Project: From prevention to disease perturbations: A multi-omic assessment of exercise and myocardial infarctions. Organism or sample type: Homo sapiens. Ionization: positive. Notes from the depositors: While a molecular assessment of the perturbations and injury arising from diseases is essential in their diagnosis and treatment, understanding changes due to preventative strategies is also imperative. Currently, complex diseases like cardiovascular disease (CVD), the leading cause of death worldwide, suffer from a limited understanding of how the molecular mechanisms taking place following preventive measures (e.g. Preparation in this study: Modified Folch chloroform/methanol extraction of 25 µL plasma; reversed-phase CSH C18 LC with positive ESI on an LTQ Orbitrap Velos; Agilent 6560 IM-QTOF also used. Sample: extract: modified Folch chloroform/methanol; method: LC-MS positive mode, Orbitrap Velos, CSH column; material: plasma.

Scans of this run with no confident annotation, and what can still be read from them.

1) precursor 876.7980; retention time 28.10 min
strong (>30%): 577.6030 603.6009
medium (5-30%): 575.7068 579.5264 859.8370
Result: Ion formula probably C55H106NO6+. A better scan would help confirm this.

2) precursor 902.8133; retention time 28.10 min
strong (>30%): 601.7208 603.5555 [C36H75O6+] 885.8047
medium (5-30%): 605.5017 [C37H67NO5+•] 629.5547
weak (<5%): 577.5521
Result: Ion formula probably C57H108NO6+. A better scan would help confirm this. Estimated probability 0.89.

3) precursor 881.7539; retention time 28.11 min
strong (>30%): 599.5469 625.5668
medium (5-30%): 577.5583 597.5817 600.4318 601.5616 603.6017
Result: Composition C55H102NaO6+; not identified further. A better scan would help confirm this.

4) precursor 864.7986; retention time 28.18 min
strong (>30%): 565.5563 [C37H73O3+] 577.5697 591.5560
medium (5-30%): 563.6881 847.8044
weak (<5%): 605.5643
Result: Composition C54H106NO6+; not identified further. Class: Glycerolipids. A better scan would help confirm this. Estimated probability 0.96.

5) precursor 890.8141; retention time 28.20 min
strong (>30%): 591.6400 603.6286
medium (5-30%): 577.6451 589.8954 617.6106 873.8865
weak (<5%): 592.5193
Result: Composition C56H108NO6+; not identified further. A better scan would help confirm this.

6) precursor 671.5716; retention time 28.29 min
strong (>30%): 303.2291 [C18H32NaO2+] 671.5737 [precursor]
medium (5-30%): 161.1324 [C12H17+] 304.2327 369.3515 [C27H45+]
weak (<5%): 147.1168 [C11H15+]
Result: Tentatively the lipid CE 18:2 (C45H76O2, [M+Na]+). Estimated probability 0.58.

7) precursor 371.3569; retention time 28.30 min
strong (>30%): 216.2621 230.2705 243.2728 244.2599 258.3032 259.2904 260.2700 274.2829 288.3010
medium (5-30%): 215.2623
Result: Ion formula probably C27H45+. What was isolated is the M+2 isotope of that ion.

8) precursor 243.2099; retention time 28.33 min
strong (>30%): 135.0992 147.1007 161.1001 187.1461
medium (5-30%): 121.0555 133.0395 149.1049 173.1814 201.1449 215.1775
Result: Composition C18H27+; not identified further. A better scan would help confirm this. Some main peaks are unassigned, so the spectrum may be mixed.

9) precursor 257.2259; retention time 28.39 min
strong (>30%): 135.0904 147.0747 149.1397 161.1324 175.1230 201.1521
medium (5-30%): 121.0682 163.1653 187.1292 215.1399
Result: Composition C19H29+; not identified further. A better scan would help confirm this. Some main peaks are unassigned, so the spectrum may be mixed.

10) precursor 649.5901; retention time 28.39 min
strong (>30%): 649.5916 [precursor]
medium (5-30%): 95.0852 [C7H11+] 319.2629 [C21H35O2+] 321.2787 [C21H37O2+] 333.2786 [C22H37O2+] 347.2944 [C23H39O2+] 361.3102 [C24H41O2+] 373.3101 [C25H41O2+] 387.3254 [C26H43O2+] 441.3727 [C30H49O2+]
Result: Ion formula probably C45H77O2+. Estimated probability 0.77.

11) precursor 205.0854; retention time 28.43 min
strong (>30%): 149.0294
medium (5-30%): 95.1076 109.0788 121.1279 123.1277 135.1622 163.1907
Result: Ion formula probably C12H13O3+. Some main peaks are unassigned, so the spectrum may be mixed.

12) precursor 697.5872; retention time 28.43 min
strong (>30%): 329.2452 [C20H34NaO2+] 697.5895 [precursor]
medium (5-30%): 330.2484 369.3520 [C27H45+]
weak (<5%): 147.1170 [C11H15+] 161.1326 [C12H17+]
Result: C47H78NaO2+; most likely C47H78O2 as [M+Na]+. No structure assigned. Class: Steroids and steroid derivatives. Estimated probability 0.94.

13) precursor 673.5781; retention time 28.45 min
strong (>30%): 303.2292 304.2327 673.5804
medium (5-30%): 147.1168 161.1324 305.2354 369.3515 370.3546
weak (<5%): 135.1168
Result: Composition C45H76NaO2+; not identified further. What was isolated is the M+2 isotope of that ion.

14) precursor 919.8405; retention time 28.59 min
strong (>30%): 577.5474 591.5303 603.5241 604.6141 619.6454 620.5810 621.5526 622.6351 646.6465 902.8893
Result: Ion formula probably C57H111N2O6+. A better scan would help confirm this.

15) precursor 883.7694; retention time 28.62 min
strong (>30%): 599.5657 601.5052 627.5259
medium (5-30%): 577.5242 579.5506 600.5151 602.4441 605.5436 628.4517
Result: Composition C55H104NaO6+; not identified further. A better scan would help confirm this.

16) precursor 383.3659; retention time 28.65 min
strong (>30%): 383.3655 [precursor]
medium (5-30%): 109.1010 [C8H13+] 135.1169 [C10H15+] 147.1168 [C11H15+] 149.1324 [C11H17+] 161.1324 [C12H17+] 175.1480 [C13H19+] 189.1638 [C14H21+ (loss of C14H26)] 215.1794 [C16H23+ (loss of C12H24)] 243.2105 [C18H27+ (loss of C10H20)]
Result: Composition C28H47+; not identified further. Class: Steroids and steroid derivatives. Estimated probability 1.00.
Candidates, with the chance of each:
- 30% Campesterol, CC(C)C(C)CCC(C)C1CCC2C3CC=C4CC(O)CCC4(C)C3CCC12C as [M+H-H2O]+
- 4% 6alpha-hydroxycampestanol, CC(C)C(C)CCC(C)C1CCC2C3CC(O)C4CC(O)CCC4(C)C3CCC12C as [M+H-2H2O]+
- 66% none of these

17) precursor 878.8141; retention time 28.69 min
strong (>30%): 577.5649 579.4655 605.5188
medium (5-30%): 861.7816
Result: Composition C55H108NO6+; not identified further. A better scan would help confirm this. Some main peaks are unassigned, so the spectrum may be mixed.

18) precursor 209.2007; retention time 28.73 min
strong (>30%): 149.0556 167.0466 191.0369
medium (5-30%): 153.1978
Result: Composition C13H25N2+; not identified further. A better scan would help confirm this. Some main peaks are unassigned, so the spectrum may be mixed.

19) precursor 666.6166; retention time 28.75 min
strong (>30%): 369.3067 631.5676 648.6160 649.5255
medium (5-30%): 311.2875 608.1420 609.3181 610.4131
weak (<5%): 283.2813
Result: Ion formula probably C45H80NO2+. A better scan would help confirm this. Some main peaks are unassigned, so the spectrum may be mixed.

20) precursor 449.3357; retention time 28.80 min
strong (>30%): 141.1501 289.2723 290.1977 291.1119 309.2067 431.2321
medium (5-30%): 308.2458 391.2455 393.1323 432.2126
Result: Ion formula probably C26H45N2O4+. A better scan would help confirm this.

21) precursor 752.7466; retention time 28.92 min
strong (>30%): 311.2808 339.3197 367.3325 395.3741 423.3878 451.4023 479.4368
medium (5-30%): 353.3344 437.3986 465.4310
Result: Ion formula probably C48H98NO4+. A better scan would help confirm this. Some main peaks are unassigned, so the spectrum may be mixed.

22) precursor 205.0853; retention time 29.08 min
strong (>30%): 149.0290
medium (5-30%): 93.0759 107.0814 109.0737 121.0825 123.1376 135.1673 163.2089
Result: Ion formula probably C12H13O3+. A better scan would help confirm this. Some main peaks are unassigned, so the spectrum may be mixed.

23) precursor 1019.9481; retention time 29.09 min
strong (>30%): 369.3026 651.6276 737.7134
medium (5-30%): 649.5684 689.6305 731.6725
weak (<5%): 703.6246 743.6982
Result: Ion formula probably C72H123O2+. A better scan would help confirm this. Some main peaks are unassigned, so the spectrum may be mixed.

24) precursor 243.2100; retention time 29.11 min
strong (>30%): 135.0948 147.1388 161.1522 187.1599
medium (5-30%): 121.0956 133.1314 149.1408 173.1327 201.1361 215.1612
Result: Composition C18H27+; not identified further. A better scan would help confirm this. Some main peaks are unassigned, so the spectrum may be mixed.

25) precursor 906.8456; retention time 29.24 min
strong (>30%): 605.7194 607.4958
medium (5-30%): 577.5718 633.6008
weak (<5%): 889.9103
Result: Composition C57H112NO6+; not identified further. A better scan would help confirm this.

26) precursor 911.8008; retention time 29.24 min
strong (>30%): 911.8038 [precursor]
medium (5-30%): 605.5505 [C39H73O4+] 606.5536 607.5652 627.5317 [C39H72NaO4+] 628.5355 629.5474
weak (<5%): 608.5693 630.5514 655.5640 [C41H76NaO4+]
Result: C57H108NaO6+; most likely C57H108O6 as [M+Na]+. No structure assigned. Class: Glycerolipids. Estimated probability 0.87.

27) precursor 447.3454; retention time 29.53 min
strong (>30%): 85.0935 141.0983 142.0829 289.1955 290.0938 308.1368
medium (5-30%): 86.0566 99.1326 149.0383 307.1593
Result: Ion formula probably C28H47O4+. A better scan would help confirm this. Some main peaks are unassigned, so the spectrum may be mixed.

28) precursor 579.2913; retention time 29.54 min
strong (>30%): 95.0852 [C7H11+] 109.1010 [C8H13+] 301.1408 [C16H22NaO4+]
medium (5-30%): 97.1007 [C7H13+] 111.1172 [C8H15+] 121.1013 [C9H13+] 123.1167 [C9H15+] 137.1326 [C10H17+] 239.2367 [C16H31O+] 265.2540
Result: Ion formula probably C32H44NaO8+. Estimated probability 0.59.

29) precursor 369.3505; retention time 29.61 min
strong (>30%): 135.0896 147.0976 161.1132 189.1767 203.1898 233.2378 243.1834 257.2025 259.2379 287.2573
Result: Ion formula probably C27H45+. A better scan would help confirm this. Some main peaks are unassigned, so the spectrum may be mixed.

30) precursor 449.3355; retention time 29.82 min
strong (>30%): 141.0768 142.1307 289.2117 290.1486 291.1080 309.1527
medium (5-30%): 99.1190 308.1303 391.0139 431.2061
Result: Ion formula probably C26H45N2O4+. A better scan would help confirm this. Some main peaks are unassigned, so the spectrum may be mixed.

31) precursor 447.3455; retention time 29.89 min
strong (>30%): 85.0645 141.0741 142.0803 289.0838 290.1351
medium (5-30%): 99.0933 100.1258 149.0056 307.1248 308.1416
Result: Ion formula probably C28H47O4+. A better scan would help confirm this. Some main peaks are unassigned, so the spectrum may be mixed.

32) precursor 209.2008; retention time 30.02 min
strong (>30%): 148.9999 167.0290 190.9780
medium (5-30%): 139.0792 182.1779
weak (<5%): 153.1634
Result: Composition C13H25N2+; not identified further. A better scan would help confirm this. Some main peaks are unassigned, so the spectrum may be mixed.

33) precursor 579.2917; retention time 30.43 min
strong (>30%): 301.1403 [C16H22NaO4+]
medium (5-30%): 95.0851 [C7H11+] 97.1007 [C7H13+] 109.1008 [C8H13+] 123.1165 [C9H15+] 135.1171 [C10H15+] 137.1323 [C10H17+] 239.2386
weak (<5%): 111.1170 [C8H15+] 133.0862
Result: Ion formula probably C32H44NaO8+. Estimated probability 0.59.

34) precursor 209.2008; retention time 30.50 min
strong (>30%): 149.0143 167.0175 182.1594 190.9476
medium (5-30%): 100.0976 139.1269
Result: Reads as siloxane background ion. A better scan would help confirm this. Estimated probability 0.87.
